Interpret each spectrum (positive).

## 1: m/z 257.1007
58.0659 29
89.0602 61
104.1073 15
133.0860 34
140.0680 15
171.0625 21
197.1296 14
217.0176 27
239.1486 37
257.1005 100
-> Small ions: 133.0860 C6H13O3+, 104.1073 C5H14NO+, 89.0602 C4H9O2+. Often a marker: 133.0860 (polyethylene glycol unit), 104.1073 (choline), 89.0602 (polyethylene glycol unit); isomers are possible. No formula scored well. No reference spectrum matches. Retention 108 s.

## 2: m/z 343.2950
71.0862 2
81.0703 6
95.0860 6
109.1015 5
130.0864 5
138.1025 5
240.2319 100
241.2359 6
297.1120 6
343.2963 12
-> Ion formula C19H39N2O3+; adduct and structure open. Retention 148 s.

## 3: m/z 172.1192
58.0659 12 C3H8N+ (loss of C3H6N4O)
70.0658 100 C4H8N+ (loss of C2H6N4O)
86.0970 10
112.0872 49 C5H10N3+ (loss of CH4N2O)
114.0916 5
116.0708 5
140.0453 5
141.0657 4
154.1227 6
172.1189 17 C6H14N5O+ (precursor)
-> Likely formula C6H13N5O ([M+H]+, ion C6H14N5O+). Confidence 0.84. Retention 107 s.

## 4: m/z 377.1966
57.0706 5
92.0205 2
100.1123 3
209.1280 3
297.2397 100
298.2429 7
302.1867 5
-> Likely formula C16H34O6S ([M+Na]+, ion C16H34NaO6S+). Retention 156 s.

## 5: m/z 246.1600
95.0608 51 C5H7N2+ (loss of C9H13NO)
152.1069 13 C9H14NO+ (loss of C5H6N2)
177.0897 9 C9H11N3O+•
183.0417 8
185.0709 8
217.0973 5
218.1650 19 C13H20N3+ (loss of CO)
228.1492 12
229.0019 4
246.1599 100 C14H20N3O+ (precursor)
-> Likely formula C14H19N3O ([M+H]+, ion C14H20N3O+). Confidence 0.77. Retention 112 s.

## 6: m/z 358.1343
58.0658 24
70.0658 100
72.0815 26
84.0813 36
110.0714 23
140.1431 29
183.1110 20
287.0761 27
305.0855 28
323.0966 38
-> Small ions: 110.0714 C5H8N3+, 84.0813 C5H10N+, 72.0815 C4H10N+, 70.0658 C4H8N+, 58.0658 C3H8N+. Often a marker: 110.0714 (histidine immonium), 84.0813 (lysine or pipecolate immonium), 70.0658 (proline immonium); isomers are possible. No formula scored well. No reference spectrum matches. Retention 94 s.

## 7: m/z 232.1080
58.0659 16 C3H8N+ (loss of C9H6N2O2)
60.0564 17
70.0658 70 C4H8N+ (loss of C8H6N2O2)
85.0289 65 C4H5O2+ (loss of C8H9N3)
94.0655 51 C6H8N+ (loss of C6H6N2O2)
95.0608 58 C5H7N2+ (loss of C7H7NO2)
173.0925 18
188.1181 100 C11H14N3+ (loss of CO2)
215.1140 25
232.1079 44 C12H14N3O2+ (precursor)
-> Likely formula C12H13N3O2 ([M+H]+, ion C12H14N3O2+). Confidence 0.82. Retention 96 s.

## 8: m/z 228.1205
58.0659 4 C3H8N+ (loss of C6H11NaO4)
70.0658 4 C4H8N+ (loss of C5H11NaO4)
114.0663 10
117.0100 4
136.0505 29
160.0601 7
168.0764 50
182.0921 4
196.0715 17
228.1205 100 C9H19NNaO4+ (precursor)
-> Ion formula probably C9H19NNaO4+. Confidence 0.66. Retention 105 s.

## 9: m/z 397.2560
58.0659 11 C3H8N+
121.0651 13 C8H9O+
136.0480 24
140.0680 16
144.1017 100 C7H14NO2+
195.1124 18
254.1608 52
283.0108 27
284.0139 7
397.2555 7 C18H33N6O4+ (precursor)
-> Ion formula probably C18H33N6O4+. Confidence 0.68. Retention 105 s.

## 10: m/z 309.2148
58.0659 19 C3H8N+
85.0289 49 C4H5O2+
116.9682 23
126.0525 30 C4H9NNaO2+ (loss of C11H21NO)
166.0839 18 C7H13NNaO2+ (loss of C8H17NO)
184.1694 35 C11H22NO+ (loss of C4H8NNaO2)
206.1514 28 C11H21NNaO+ (loss of C4H9NO2)
250.1773 35
251.2088 42
309.2147 100 C15H30N2NaO3+ (precursor)
-> Tentatively carboxymethyl-dimethyl-[3-(octanoylamino)propyl]azanium, CCCCCCCC(=O)NCCC[N+](C)(C)CC(=O)[O-] (C15H30N2O3, [M+Na]+). Confidence 0.66. Retention 106 s.
Structure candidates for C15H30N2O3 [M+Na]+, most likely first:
  carboxymethyl-dimethyl-[3-(octanoylamino)propyl]azanium, CCCCCCCC(=O)NCCC[N+](C)(C)CC(=O)[O-] (0.66)
  something else (0.34)

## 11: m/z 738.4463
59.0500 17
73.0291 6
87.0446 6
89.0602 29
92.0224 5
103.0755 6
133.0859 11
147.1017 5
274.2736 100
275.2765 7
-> Small ions: 133.0859 C6H13O3+, 103.0755 C5H11O2+, 89.0602 C4H9O2+, 87.0446 C4H7O2+, 73.0291 C3H5O2+. Often a marker: 89.0602 (polyethylene glycol unit); isomers are possible. No formula scored well. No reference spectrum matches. Retention 135 s.

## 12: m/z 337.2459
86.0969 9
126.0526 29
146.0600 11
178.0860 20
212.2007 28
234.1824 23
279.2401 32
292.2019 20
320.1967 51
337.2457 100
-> Ion formula C17H34N2NaO3+; adduct and structure open. This ion alone may not settle the call. Retention 115 s.

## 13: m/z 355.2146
57.0707 17 C4H9+
59.0500 9 C3H7O+
71.0862 13 C5H11+
85.1018 7 C6H13+
87.0445 5 C4H7O2+
89.0602 41 C4H9O2+
103.0757 38 C5H11O2+
104.0788 4
107.0706 100 C4H11O3+
275.2579 7 C16H35O3+ (loss of SO3)
-> Likely 2-(2-dodecoxyethoxy)ethyl hydrogen sulfate, CCCCCCCCCCCCOCCOCCOS(=O)(=O)O or a close isomer (C16H34O6S, [M+H]+). Likely class: Organic sulfuric acids and derivatives. Confidence 0.70. Retention 156 s.
Structure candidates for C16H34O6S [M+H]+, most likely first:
  2-(2-dodecoxyethoxy)ethyl hydrogen sulfate, CCCCCCCCCCCCOCCOCCOS(=O)(=O)O (0.70)
  something else (0.30)

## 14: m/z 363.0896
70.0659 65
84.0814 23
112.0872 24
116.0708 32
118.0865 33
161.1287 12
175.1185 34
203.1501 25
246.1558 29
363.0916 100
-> Small ions: 161.1287 C7H17N2O2+, 118.0865 C5H12NO2+, 116.0708 C5H10NO2+, 112.0872 C5H10N3+, 84.0814 C5H10N+, 70.0659 C4H8N+. Often a marker: 84.0814 (lysine or pipecolate immonium), 70.0659 (proline immonium); isomers are possible. No formula scored well. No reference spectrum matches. Retention 94 s.

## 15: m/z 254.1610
70.0656 4
98.0604 3
116.9680 4
125.0707 5 C6H9N2O+ (loss of C5H11N3O)
140.1435 4
167.1175 11 C9H15N2O+ (loss of C2H5N3O)
194.1290 11 C10H16N3O+ (loss of CH4N2O)
195.1128 100 C10H15N2O2+ (loss of CH5N3)
237.1341 5
254.1608 97 C11H20N5O2+ (precursor)
-> [M+H]+ of C11H19N5O2; a weak lead is Verpacamide A, NC(N)=NCCCC1NC(=O)C2CCCN2C1=O or something close to it. Likely class: Carboxylic acids and derivatives. Confidence 0.59. Retention 110 s.
Structure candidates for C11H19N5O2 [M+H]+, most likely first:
  Verpacamide A, NC(N)=NCCCC1NC(=O)C2CCCN2C1=O (0.59)
  something else (0.41)

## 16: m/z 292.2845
57.0707 30 C4H9+
71.0862 29 C5H11+
85.1017 19 C6H13+
89.0602 76
95.0859 3
107.0706 100 C4H11O3+ (loss of C12H27N)
109.1014 3
269.0563 4
275.2576 32
-> [M+NH4]+ of C16H34O3; a weak lead is 2-(2-dodecoxyethoxy)ethanol, CCCCCCCCCCCCOCCOCCO or something close to it. Likely class: Organooxygen compounds. Confidence 0.56. Retention 156 s.
Structure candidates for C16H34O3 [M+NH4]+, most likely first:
  2-(2-dodecoxyethoxy)ethanol, CCCCCCCCCCCCOCCOCCO (0.56)
  something else (0.44)

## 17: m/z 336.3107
57.0707 29 C4H9+
71.0862 25 C5H11+
81.0704 11 C6H9+
84.0812 5
85.1017 20 C6H13+
89.0602 100
92.0211 6
133.0859 23
151.0965 53 C6H15O4+ (loss of C12H27N)
319.2841 61
-> Likely Triethylene Glycol Monododecyl Ether, CCCCCCCCCCCCOCCOCCOCCO or a close isomer (C18H38O4, [M+NH4]+). Likely class: Organooxygen compounds. Confidence 0.78. Retention 153 s.
Structure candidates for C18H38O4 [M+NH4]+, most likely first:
  Triethylene Glycol Monododecyl Ether, CCCCCCCCCCCCOCCOCCOCCO (0.78)
  2-[2-[2-(10-methylundecoxy)ethoxy]ethoxy]ethanol, CC(C)CCCCCCCCCOCCOCCOCCO (0.03)
  something else (0.19)

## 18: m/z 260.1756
95.0619 21
96.0459 12
121.0285 8
149.0596 28 C7H7N3O+•
165.0310 11
183.0416 22
216.1380 13 C14H18NO+ (loss of CH4N2)
229.0023 19
232.1805 100 C14H22N3+ (loss of CO)
260.1749 16 C15H22N3O+ (precursor)
-> Ion formula probably C15H22N3O+. Confidence 0.53. Retention 115 s.

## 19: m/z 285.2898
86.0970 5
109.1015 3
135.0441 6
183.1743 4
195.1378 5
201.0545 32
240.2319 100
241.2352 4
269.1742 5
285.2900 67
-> Ion formula C17H37N2O+; adduct and structure open. Retention 132 s.

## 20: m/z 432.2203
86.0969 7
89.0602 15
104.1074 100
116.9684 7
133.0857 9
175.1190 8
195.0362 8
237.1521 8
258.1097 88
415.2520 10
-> Small ions: 104.1074 C5H14NO+, 89.0602 C4H9O2+, 86.0969 C5H12N+. Often a marker: 104.1074 (choline), 89.0602 (polyethylene glycol unit); isomers are possible. No formula scored well. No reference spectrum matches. Retention 95 s.

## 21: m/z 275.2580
57.0707 61 C4H9+
70.0657 2
71.0862 57 C5H11+
85.1016 25 C6H13+ (loss of C10H22O3)
88.0762 3
89.0602 100
92.0249 2
106.0867 3
107.0706 73 C4H11O3+ (loss of C12H24)
167.1069 8
-> [M+H]+ of C16H34O3; a weak lead is 2-(2-dodecoxyethoxy)ethanol, CCCCCCCCCCCCOCCOCCO or something close to it. Likely class: Organooxygen compounds. Confidence 0.51. Retention 155 s.
Structure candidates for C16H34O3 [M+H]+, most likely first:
  2-(2-dodecoxyethoxy)ethanol, CCCCCCCCCCCCOCCOCCO (0.45)
  something else (0.55)

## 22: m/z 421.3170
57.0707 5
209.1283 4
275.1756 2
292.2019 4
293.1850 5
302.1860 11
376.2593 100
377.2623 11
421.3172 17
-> Neutral losses: C2H7N to 376.2593. Formula candidates: C23H41N4O3+ (45% of fragment height). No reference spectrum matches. Retention 122 s.

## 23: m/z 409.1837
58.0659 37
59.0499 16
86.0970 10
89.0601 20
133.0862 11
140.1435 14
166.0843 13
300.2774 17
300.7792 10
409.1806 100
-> Small ions: 140.1435 C9H18N+, 133.0862 C6H13O3+, 89.0601 C4H9O2+, 86.0970 C5H12N+, 59.0499 C3H7O+. Often a marker: 133.0862 (polyethylene glycol unit), 89.0601 (polyethylene glycol unit), 86.0970 (leucine or isoleucine immonium); isomers are possible. No formula scored well. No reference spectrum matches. Retention 107 s.

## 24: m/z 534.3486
59.0499 62 C3H7O+
87.0445 17 C4H7O2+
89.0602 100 C4H9O2+
102.0918 7
103.0757 62 C5H11O2+
133.0859 46 C6H13O3+
147.1013 19 C7H15O3+
177.1120 12 C8H17O4+
517.3207 34
534.3488 28 C23H52NO12+ (precursor)
-> [M+NH4]+ of C23H48O12, probably COCCOCCOCCOCCOCCOCCOCCOCCOCCOCCOCCO. Confidence 0.71. Retention 103 s.
Structure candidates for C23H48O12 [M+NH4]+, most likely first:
  COCCOCCOCCOCCOCCOCCOCCOCCOCCOCCOCCO (0.71)
  something else (0.29)

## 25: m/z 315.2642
60.0816 3
71.0861 3
81.0705 2
85.0290 34 C4H5O2+
95.0861 2
155.1429 7 C10H19O+ (loss of C7H16N2O2)
212.2007 100 C13H26NO+ (loss of C4H9NO2)
213.2041 5
315.2668 2 C17H35N2O3+ (precursor)
-> Tentatively 2-[3-(decanoylamino)propyl-dimethylazaniumyl]acetate, CCCCCCCCCC(=O)NCCC[N+](C)(C)CC(=O)[O-] (C17H34N2O3, [M+H]+). Confidence 0.64. Retention 117 s.
Structure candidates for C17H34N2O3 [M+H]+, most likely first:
  2-[3-(decanoylamino)propyl-dimethylazaniumyl]acetate, CCCCCCCCCC(=O)NCCC[N+](C)(C)CC(=O)[O-] (0.64)
  something else (0.36)

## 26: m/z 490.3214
59.0500 65 C3H7O+
87.0445 13 C4H7O2+
89.0602 100 C4H9O2+
103.0758 75 C5H11O2+
133.0861 48 C6H13O3+
147.1015 28 C7H15O3+
177.1124 15 C8H17O4+
236.1490 9 C10H22NO5+
473.2964 40 C21H45O11+ (loss of NH3)
490.3245 24 C21H48NO11+ (precursor)
-> [M+NH4]+ of C21H44O11, probably COCCOCCOCCOCCOCCOCCOCCOCCOCCOCCO. Confidence 0.72. Retention 103 s.
Structure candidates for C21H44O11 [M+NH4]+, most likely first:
  COCCOCCOCCOCCOCCOCCOCCOCCOCCOCCO (0.72)
  something else (0.28)

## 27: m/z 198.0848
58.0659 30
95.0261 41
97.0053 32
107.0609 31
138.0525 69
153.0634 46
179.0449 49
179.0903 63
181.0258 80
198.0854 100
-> Ion formula C6H13N3NaO3+; adduct and structure open. This ion alone may not settle the call. Retention 104 s.

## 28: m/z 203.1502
70.0658 47 C4H8N+ (loss of C4H11N3O2)
85.0290 70 C4H5O2+ (loss of C4H14N4)
88.0874 38 C3H10N3+ (loss of C5H9NO2)
102.0917 25 C5H12NO+ (loss of C3H7N3O)
104.0709 16 C4H10NO2+ (loss of C4H9N3)
116.0708 45 C5H10NO2+ (loss of C3H9N3)
158.1286 25 C7H16N3O+ (loss of CH3NO)
172.0715 64
176.1181 18
203.1502 100 C8H19N4O2+ (precursor)
-> Likely formula C8H18N4O2 ([M+H]+, ion C8H19N4O2+). Likely class: Carboxylic acids and derivatives. Confidence 0.86. Retention 105 s.
Structure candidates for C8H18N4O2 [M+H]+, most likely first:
  Symmetric dimethylarginine, CN=C(NC)NCCCC(N)C(=O)O (0.48)
  something else (0.52)

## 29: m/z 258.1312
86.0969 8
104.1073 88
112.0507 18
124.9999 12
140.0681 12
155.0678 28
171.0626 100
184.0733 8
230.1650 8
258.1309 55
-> Small ions: 112.0507 C4H6N3O+, 104.1073 C5H14NO+, 86.0969 C5H12N+. Often a marker: 104.1073 (choline); isomers are possible. No formula scored well. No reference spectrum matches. Retention 102 s.

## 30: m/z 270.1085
70.0658 35 C4H8N+
72.0815 15 C4H10N+ (loss of C7H6N2O5)
76.0763 28 C3H10NO+ (loss of C8H6N2O4)
95.0608 29 C5H7N2+ (loss of C6H9NO5)
110.0715 99 C5H8N3+ (loss of C6H8O5)
112.0871 34 C5H10N3+ (loss of C6H6O5)
116.0707 12 C5H10NO2+ (loss of C6H6N2O3)
156.0766 100 C6H10N3O2+ (loss of C5H6O3)
157.0800 11
252.1445 16
-> Likely formula C11H15N3O5 ([M+H]+, ion C11H16N3O5+). Likely class: Carboxylic acids and derivatives. Confidence 0.88. Retention 95 s.
Structure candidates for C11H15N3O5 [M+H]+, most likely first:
  O=C(O)CCCC(=O)NC(Cc1cnc[nH]1)C(=O)O (0.39)
  COC(=O)CCC(=O)NC(Cc1cnc[nH]1)C(=O)O (0.06)
  O=C(CO)CCC(=O)NC(Cc1cnc[nH]1)C(=O)O (in silico) (0.03)
  something else (0.52)

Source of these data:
Organism or sample type: Homo sapiens
Instrument: Q-Exactive MS
Study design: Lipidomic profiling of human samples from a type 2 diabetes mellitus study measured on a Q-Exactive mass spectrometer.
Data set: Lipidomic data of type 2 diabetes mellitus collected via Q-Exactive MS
Keywords: metabolomics
Repository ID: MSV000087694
